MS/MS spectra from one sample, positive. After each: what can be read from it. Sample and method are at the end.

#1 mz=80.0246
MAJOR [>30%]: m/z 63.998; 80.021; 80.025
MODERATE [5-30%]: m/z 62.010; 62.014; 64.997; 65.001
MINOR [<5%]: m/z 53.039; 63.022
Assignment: The ion is C2H7OS+. The selected precursor is its M+1 isotope peak. Retention time: 19.5 min.

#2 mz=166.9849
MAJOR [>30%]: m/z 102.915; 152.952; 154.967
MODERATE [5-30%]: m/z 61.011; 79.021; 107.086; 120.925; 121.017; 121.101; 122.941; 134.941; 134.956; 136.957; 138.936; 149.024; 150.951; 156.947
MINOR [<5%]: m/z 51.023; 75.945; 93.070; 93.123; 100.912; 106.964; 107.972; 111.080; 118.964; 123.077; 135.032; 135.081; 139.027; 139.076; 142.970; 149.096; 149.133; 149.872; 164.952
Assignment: Likely inorganic or metal-containing ion. Estimated probability 0.80. Retention time: 19.5 min.

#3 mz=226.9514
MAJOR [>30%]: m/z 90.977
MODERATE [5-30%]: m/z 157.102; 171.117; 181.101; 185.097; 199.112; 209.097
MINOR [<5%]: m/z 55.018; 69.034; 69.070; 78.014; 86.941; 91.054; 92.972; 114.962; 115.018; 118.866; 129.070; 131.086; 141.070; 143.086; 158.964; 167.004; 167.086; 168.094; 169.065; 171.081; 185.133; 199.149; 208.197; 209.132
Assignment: Likely salt cluster ion: C3HO4F3Na3+. Estimated probability 0.97. Retention time: 19.5 min.

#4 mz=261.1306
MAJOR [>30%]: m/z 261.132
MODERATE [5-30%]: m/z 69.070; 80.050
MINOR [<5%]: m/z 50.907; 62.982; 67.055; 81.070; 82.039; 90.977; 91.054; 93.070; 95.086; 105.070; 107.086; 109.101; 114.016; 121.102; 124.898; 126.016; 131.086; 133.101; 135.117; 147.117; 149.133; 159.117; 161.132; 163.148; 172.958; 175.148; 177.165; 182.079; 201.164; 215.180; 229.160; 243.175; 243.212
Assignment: Fragments with one fitting formula: 163.148 C12H19+, 161.132 C12H17+, 159.117 C12H15+, 149.133 C11H17+, 147.117 C11H15+, 135.117 C10H15+, 133.101 C10H13+, 131.086 C10H11+, 121.102 C9H13+, 109.101 C8H13+, 107.086 C8H11+, 105.070 C8H9+, 95.086 C7H11+, 93.070 C7H9+, 91.054 C7H7+, 81.070 C6H9+, 80.050 C5H6N+, 69.070 C5H9+, 67.055 C5H7+. Retention time: 19.5 min.

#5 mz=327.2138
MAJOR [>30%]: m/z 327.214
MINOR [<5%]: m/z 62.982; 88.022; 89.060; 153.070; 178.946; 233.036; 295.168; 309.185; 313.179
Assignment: Tentative composition C16H32NaO5+. This ion alone may not settle the call. Retention time: 19.6 min.

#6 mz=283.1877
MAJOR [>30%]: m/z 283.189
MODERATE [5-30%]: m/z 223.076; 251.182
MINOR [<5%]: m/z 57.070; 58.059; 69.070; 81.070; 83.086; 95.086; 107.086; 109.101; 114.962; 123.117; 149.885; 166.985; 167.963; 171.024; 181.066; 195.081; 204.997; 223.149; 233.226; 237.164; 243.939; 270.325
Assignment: Fragments with one fitting formula: 83.086 C6H11+, 81.070 C6H9+, 69.070 C5H9+, 57.070 C4H9+. Retention time: 19.6 min.

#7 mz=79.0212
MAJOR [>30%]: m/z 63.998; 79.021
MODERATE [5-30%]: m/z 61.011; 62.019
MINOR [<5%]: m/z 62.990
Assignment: C2H6OS, seen as [M+H]+; assigned to Dimethyl sulfoxide, C[S+](C)[O-]. Estimated probability 0.90. Retention time: 19.6 min.
Peak formulas, by exact mass: m/z 79.021 precursor | m/z 61.011 C2H5S+ (loss of H2O)
Structure candidates for C2H6OS [M+H]+, most likely first: 90% Dimethyl sulfoxide, C[S+](C)[O-] | 10% something else

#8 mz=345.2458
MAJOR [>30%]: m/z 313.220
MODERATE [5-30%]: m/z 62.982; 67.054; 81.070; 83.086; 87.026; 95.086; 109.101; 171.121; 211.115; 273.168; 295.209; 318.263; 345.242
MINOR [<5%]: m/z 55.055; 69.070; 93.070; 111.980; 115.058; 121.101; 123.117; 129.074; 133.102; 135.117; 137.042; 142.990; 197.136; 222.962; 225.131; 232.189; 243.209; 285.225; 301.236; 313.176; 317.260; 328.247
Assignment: Precursor loses CH4O to 313.220. Fragments with one fitting formula: 109.101 C8H13+, 95.086 C7H11+, 83.086 C6H11+, 81.070 C6H9+, 67.054 C5H7+. Ranked ion formulas (unconfirmed): C19H37O3S+ 0.16. Retention time: 19.6 min.

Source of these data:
MS platform: Q Exactive HF
Study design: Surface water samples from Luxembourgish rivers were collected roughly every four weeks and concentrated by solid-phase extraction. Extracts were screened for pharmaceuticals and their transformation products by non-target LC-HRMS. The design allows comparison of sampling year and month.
Method: LC-HRMS Q Exactive HF, positive mode
Setting: river, Luxembourg monitoring
Extract: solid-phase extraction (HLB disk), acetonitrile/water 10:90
Material: river surface water
Data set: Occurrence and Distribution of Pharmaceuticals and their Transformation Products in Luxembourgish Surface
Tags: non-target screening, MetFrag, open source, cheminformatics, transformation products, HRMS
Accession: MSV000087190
